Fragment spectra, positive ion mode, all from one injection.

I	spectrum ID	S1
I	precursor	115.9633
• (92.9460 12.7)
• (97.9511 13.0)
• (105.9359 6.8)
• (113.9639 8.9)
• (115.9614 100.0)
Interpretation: Reads as inorganic or metal-containing ion. This scan alone may not settle the call. Retention 10.0 min.

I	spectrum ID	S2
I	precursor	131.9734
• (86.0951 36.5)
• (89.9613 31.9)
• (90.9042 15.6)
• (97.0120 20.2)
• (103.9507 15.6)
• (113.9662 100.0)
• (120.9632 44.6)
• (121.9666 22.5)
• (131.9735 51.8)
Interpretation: Probably not a sample metabolite as such: iron adduct ion, FeC2H6NO2+. Retention 10.0 min.

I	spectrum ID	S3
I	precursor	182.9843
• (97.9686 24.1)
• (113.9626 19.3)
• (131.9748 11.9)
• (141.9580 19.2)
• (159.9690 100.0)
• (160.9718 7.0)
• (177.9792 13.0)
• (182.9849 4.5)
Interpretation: Reads as inorganic or metal-containing ion. Retention 10.0 min.

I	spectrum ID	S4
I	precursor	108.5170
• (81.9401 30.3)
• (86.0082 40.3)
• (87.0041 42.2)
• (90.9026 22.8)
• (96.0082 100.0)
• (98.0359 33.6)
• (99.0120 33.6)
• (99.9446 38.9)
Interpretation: Reads as inorganic or metal-containing ion. This scan alone may not settle the call. Retention 10.0 min.

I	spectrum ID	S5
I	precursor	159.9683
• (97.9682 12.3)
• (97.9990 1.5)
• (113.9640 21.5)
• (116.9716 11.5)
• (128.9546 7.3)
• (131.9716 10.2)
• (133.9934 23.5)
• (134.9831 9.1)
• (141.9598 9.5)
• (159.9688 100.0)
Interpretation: Tentative composition C4H2NO4S+. This scan alone may not settle the call. Retention 10.0 min.

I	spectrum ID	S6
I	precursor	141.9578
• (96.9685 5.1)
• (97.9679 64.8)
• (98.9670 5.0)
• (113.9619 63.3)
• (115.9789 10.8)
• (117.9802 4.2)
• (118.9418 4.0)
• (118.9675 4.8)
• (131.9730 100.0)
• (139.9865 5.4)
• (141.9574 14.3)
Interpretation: Reads as inorganic or metal-containing ion. Retention 10.0 min.

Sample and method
Mass spectrometer: maXis
Run type: blank
Title: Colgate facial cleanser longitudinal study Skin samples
